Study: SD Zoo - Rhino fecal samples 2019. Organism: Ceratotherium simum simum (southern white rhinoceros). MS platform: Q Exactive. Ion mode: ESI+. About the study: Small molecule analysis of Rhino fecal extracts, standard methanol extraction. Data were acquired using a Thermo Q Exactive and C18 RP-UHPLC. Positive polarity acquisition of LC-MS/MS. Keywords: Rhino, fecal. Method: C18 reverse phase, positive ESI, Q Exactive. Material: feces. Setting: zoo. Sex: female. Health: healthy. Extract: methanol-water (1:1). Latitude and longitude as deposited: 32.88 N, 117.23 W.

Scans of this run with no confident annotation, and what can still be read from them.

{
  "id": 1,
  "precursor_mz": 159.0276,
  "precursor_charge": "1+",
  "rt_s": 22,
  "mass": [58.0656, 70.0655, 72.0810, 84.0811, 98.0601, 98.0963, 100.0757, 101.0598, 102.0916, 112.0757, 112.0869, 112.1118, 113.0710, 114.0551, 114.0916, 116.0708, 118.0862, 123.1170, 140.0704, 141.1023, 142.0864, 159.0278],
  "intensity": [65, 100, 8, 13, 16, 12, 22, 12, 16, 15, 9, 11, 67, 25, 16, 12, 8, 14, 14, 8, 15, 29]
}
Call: Composition C5H4N4NaO+; not identified further. This ion alone may not settle the call.

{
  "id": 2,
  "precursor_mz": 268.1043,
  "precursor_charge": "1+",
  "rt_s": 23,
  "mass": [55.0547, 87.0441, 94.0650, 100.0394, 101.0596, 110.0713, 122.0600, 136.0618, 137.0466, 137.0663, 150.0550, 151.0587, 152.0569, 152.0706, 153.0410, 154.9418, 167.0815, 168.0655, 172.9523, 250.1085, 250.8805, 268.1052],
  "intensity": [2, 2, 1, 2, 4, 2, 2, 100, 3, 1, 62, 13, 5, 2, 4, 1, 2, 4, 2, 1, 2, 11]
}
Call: [M+H]+ of C10H13N5O4, probably Adenosine, Nc1ncnc2c1ncn2C1OC(CO)C(O)C1O. Class: Purine nucleosides. Estimated probability 0.76.
Ranked candidates for C10H13N5O4 [M+H]+: Adenosine, Nc1ncnc2c1ncn2C1OC(CO)C(O)C1O, p=0.76; other, p=0.24
Peaks: 268.1052 C10H14N5O4+ (precursor); 168.0655 C8H10NO3+ (loss of C2H4N4O); 153.0410 C5H5N4O2+ (loss of C5H9NO2); 150.0550 C8H8NO2+ (loss of C2H6N4O2); 136.0618 C5H6N5+ protonated adenine

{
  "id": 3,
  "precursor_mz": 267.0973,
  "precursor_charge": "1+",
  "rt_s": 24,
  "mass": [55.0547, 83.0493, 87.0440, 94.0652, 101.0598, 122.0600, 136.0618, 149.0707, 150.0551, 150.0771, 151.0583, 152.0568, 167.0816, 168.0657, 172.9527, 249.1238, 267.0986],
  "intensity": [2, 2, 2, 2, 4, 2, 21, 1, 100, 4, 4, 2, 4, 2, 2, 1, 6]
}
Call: Ranked ion formulas (unconfirmed): C12H15N2O5+ 0.75. Top candidate: [M+H]+ of C12H14N2O5. Assuming C12H15N2O5+: fragment formulas: 167.0816 C8H11N2O2+, 150.0551 C8H8NO2+.

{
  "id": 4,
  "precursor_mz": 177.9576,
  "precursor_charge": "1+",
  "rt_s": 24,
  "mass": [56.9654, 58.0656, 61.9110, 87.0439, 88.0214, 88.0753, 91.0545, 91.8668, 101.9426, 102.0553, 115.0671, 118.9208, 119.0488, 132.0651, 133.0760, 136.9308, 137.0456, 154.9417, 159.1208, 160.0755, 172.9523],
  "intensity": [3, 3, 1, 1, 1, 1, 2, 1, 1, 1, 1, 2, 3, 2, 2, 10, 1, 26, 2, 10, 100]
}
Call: Likely inorganic or metal-containing ion. Estimated probability 0.80.

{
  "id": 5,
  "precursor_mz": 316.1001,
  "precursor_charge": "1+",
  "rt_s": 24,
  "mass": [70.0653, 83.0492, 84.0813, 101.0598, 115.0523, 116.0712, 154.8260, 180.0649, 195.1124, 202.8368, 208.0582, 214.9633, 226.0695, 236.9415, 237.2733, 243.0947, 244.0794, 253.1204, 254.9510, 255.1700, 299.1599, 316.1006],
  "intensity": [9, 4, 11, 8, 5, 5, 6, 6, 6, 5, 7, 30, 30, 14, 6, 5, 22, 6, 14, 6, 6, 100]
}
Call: Tentatively N-Acetylmuramic Acid, CC(=O)NC1C(O)OC(CO)C(O)C1OC(C)C(=O)O (C11H19NO8, [M+Na]+). Estimated probability 0.55.
Ranked candidates for C11H19NO8 [M+Na]+: N-Acetylmuramic Acid, CC(=O)NC1C(O)OC(CO)C(O)C1OC(C)C(=O)O, p=0.73; CC(=O)NC1C(O)OC(CO)C(O)C1OCCC(=O)O, p=0.04; CC(=O)NC(C=O)C(OCCC(=O)O)C(O)C(O)CO, p=0.03; other, p=0.20
Peaks: 316.1006 C11H19NNaO8+ (precursor); 244.0794 C8H15NNaO6+ (loss of C3H4O2); 226.0695 C8H13NNaO5+ (loss of C3H6O3); 208.0582 C8H11NNaO4+ (loss of C3H8O4); 180.0649 C9H10NO3+ (loss of C2H9NaO5); 116.0712 C5H10NO2+; 101.0598 C5H9O2+; 84.0813 C5H10N+; 83.0492 C5H7O+; 70.0653 C4H8N+

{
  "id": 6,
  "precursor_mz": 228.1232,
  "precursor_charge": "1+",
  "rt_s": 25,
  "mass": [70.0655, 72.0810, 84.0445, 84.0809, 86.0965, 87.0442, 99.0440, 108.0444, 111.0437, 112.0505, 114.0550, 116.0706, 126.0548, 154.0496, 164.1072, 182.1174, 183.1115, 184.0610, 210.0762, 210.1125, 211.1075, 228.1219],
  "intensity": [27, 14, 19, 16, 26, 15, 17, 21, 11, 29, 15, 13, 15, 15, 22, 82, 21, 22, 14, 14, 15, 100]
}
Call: C11H18NO4+; most likely C11H17NO4 as [M+H]+. No structure assigned. Estimated probability 0.82.
Ranked candidates for C11H17NO4 [M+H]+: CC(C)C(NCc1ccc(CO)o1)C(=O)O, p=0.08; CCC(C)C(NC(=O)C=CC(C)=O)C(=O)O (in silico), p=0.05; other, p=0.87
Peaks: 228.1219 C11H18NO4+ (precursor); 210.1125 C11H16NO3+ (loss of H2O); 184.0610 C8H10NO4+ (loss of C3H8); 182.1174 C10H16NO2+ (loss of CH2O2); 164.1072 C10H14NO+ (loss of CH2O2 + H2O); 154.0496 C7H8NO3+ (loss of C4H10O); 126.0548 C6H8NO2+ (loss of C5H10O2); 116.0706 C5H10NO2+ (loss of C6H8O2); 114.0550 C5H8NO2+ (loss of C6H10O2); 111.0437 C6H7O2+ (loss of C5H11NO2); 108.0444 C6H6NO+ (loss of C5H12O3); 99.0440 C5H7O2+ (loss of C6H11NO2); 87.0442 C4H7O2+ (loss of C7H11NO2); 86.0965 C5H12N+ (loss of C6H6O4); 84.0809 C5H10N+ (loss of C6H8O4); 84.0445 C4H6NO+ (loss of C7H12O3); 72.0810 C4H10N+ (loss of C7H8O4); 70.0655 C4H8N+ (loss of C7H10O4)

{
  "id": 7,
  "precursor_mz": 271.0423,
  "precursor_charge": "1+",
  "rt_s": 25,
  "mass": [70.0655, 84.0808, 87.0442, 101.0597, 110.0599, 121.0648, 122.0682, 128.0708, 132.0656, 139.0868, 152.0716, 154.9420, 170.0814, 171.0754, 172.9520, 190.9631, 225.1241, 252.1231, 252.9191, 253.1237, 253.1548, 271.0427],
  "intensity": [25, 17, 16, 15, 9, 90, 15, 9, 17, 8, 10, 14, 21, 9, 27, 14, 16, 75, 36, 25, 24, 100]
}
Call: By mass alone: 101.0597 C5H9O2+, 87.0442 C4H7O2+, 70.0655 C4H8N+. Possible markers: 70.0655 (proline immonium).

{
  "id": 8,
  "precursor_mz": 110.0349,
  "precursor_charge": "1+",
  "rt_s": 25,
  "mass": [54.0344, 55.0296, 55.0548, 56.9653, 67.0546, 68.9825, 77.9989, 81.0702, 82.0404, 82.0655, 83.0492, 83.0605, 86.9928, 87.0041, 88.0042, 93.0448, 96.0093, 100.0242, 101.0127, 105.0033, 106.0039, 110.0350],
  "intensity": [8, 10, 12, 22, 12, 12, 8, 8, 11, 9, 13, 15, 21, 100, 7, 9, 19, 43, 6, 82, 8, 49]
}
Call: Composition C4H4N3O+; not identified further. May be an in-source fragment. Some main peaks are unassigned, so the spectrum may be mixed.

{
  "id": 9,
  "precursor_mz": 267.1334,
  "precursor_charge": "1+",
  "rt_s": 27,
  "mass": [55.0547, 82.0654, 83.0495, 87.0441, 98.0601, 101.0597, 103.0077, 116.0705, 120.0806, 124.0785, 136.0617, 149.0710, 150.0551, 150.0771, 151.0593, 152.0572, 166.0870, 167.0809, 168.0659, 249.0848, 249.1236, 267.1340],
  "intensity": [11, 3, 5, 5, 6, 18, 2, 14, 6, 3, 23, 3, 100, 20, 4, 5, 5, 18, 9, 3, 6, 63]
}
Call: By mass alone: 168.0659 C8H10NO3+, 150.0771 C6H8N5+, 136.0617 C5H6N5+, 120.0806 C8H10N+, 116.0705 C5H10NO2+, 101.0597 C5H9O2+, 98.0601 C5H8NO+, 87.0441 C4H7O2+, 83.0495 C5H7O+, 55.0547 C4H7+. Possible markers: 136.0617 (protonated adenine). Ranked ion formulas (unconfirmed): C13H19N2O4+ 0.34.

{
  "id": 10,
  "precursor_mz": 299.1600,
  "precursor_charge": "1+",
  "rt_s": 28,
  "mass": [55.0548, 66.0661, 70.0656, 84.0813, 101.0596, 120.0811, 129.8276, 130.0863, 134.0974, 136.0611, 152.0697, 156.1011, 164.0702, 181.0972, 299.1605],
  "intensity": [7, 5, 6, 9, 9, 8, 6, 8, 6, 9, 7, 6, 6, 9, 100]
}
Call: Ion formula probably C14H23N2O5+. A better scan would help confirm this. Estimated probability 0.89.
Peaks: 299.1605 C14H23N2O5+ (precursor); 181.0972 C9H13N2O2+ (loss of C5H10O3); 164.0702 C9H10NO2+ (loss of C5H13NO3); 136.0611 C4H10NO4+ (loss of C10H13NO); 134.0974 C9H12N+ (loss of C5H11NO5); 130.0863 C6H12NO2+ (loss of C8H11NO3); 120.0811 C8H10N+ (loss of C6H13NO5); 101.0596 C5H9O2+ (loss of C9H14N2O3); 84.0813 C5H10N+; 70.0656 C4H8N+; 55.0548 C4H7+

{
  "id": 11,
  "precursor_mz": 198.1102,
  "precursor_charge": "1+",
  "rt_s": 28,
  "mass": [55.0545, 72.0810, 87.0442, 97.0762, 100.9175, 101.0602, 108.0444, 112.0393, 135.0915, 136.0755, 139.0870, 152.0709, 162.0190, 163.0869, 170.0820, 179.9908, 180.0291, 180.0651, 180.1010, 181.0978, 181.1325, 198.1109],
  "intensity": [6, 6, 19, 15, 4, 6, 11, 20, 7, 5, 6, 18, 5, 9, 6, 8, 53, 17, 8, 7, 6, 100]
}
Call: Composition C8H17NNaO3+; not identified further. This ion alone may not settle the call.

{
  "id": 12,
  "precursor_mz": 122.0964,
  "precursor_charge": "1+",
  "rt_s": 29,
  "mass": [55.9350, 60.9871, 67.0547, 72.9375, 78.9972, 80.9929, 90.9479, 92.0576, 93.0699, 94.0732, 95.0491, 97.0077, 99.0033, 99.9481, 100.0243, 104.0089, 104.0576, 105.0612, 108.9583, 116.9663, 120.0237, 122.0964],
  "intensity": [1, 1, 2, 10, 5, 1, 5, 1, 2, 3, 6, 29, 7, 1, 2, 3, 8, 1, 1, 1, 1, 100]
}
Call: Ion formula probably C8H12N+. A better scan would help confirm this.

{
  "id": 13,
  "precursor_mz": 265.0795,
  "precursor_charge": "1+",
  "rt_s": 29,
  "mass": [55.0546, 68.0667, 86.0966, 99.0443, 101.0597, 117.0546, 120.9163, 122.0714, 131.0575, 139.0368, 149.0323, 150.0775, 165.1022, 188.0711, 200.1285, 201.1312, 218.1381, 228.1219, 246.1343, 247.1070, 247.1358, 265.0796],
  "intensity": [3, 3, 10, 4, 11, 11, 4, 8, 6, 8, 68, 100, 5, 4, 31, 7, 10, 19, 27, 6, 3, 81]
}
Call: Composition C10H14N2NaO5+; not identified further.

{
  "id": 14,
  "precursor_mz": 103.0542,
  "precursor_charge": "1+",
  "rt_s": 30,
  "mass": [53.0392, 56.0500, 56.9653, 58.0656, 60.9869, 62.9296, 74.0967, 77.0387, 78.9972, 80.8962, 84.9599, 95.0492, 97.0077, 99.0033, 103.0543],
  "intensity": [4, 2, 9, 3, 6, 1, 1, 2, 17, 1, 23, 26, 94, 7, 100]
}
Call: Composition C8H7+; not identified further. May be an in-source fragment. Some main peaks are unassigned, so the spectrum may be mixed.

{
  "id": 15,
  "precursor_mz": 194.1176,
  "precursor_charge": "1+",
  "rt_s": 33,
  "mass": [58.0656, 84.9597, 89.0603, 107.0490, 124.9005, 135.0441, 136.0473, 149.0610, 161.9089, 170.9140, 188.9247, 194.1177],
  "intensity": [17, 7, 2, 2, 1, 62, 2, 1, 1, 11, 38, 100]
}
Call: Tentatively (4-carboxyphenyl)methyl-trimethylazanium, C[N+](C)(C)Cc1ccc(C(=O)O)cc1 (C11H16NO2, [M]+). Estimated probability 0.67.
Ranked candidates for C11H16NO2 [M]+: (4-carboxyphenyl)methyl-trimethylazanium, C[N+](C)(C)Cc1ccc(C(=O)O)cc1, p=0.67; (3-carboxyphenyl)methyl-trimethylazanium, C[N+](C)(C)Cc1cccc(C(=O)O)c1, p=0.03; other, p=0.30
Peaks: 194.1177 C11H16NO2+ (precursor); 135.0441 C8H7O2+ (loss of C3H9N); 58.0656 C3H8N+ (loss of C8H8O2)

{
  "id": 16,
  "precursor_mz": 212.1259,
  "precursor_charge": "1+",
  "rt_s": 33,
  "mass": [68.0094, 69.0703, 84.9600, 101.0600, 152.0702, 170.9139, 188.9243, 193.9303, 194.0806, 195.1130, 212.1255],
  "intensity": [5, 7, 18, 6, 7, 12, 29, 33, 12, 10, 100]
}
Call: Ion formula probably C9H19NNaO3+. This ion alone may not settle the call.

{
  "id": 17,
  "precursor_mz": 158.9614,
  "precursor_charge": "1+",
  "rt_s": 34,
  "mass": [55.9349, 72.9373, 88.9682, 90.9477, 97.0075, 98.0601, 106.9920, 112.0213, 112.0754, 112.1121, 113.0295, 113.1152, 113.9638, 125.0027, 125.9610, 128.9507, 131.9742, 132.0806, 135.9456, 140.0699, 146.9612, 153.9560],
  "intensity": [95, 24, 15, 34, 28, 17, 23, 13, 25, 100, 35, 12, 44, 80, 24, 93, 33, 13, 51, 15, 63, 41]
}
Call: Probably not a sample metabolite as such: iron adduct ion, FeC3H5NO3+. Estimated probability 0.97.

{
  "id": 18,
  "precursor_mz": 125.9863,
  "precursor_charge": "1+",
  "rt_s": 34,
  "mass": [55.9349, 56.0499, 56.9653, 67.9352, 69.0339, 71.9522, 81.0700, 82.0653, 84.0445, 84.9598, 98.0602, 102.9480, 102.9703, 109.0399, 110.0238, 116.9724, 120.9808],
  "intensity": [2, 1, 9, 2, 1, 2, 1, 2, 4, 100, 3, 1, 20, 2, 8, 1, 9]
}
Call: Probably not a sample metabolite as such: calcium adduct ion, CaC3H4NO2+. Estimated probability 0.65.

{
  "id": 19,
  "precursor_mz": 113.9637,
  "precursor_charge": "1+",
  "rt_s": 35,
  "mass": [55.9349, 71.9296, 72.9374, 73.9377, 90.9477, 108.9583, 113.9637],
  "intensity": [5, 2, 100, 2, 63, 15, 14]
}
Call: Probably not a sample metabolite as such: iron adduct ion, FeC2H4NO+. Estimated probability 0.97.

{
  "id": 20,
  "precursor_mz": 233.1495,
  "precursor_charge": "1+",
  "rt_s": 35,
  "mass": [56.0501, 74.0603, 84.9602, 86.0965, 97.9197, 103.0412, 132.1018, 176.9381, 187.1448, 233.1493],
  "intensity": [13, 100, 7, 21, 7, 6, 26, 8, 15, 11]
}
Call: C10H21N2O4+; most likely C10H20N2O4 as [M+H]+. No structure assigned. Estimated probability 0.97.
Ranked candidates for C10H20N2O4 [M+H]+: Threonylleucine, CC(C)CC(NC(=O)C(N)C(C)O)C(=O)O, p=0.30; Thr-Ile, CCC(C)C(NC(=O)C(N)C(C)O)C(=O)O, p=0.10; other, p=0.60
Peaks: 233.1493 C10H21N2O4+ (precursor); 187.1448 C9H19N2O2+ (loss of CH2O2); 132.1018 C6H14NO2+ (loss of C4H7NO2); 86.0965 C5H12N+ (loss of C5H9NO4); 74.0603 C3H8NO+ (loss of C7H13NO3); 56.0501 C3H6N+ (loss of C7H15NO4)

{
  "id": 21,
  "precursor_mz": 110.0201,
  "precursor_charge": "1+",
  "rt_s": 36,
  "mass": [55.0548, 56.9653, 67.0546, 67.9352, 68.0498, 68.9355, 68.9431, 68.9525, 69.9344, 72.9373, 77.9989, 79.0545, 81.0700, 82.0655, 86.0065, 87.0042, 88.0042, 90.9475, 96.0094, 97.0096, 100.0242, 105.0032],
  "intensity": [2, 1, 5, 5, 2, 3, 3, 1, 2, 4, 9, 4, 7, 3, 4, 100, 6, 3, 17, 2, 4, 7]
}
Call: Probably not a sample metabolite as such: magnesium adduct ion, MgC2H4N3O+. A better scan would help confirm this. Estimated probability 0.89.

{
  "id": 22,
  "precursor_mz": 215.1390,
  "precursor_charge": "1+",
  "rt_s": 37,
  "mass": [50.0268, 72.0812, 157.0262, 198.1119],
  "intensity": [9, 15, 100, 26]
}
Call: Ion formula probably C10H19N2O3+. Some main peaks are unassigned, so the spectrum may be mixed.
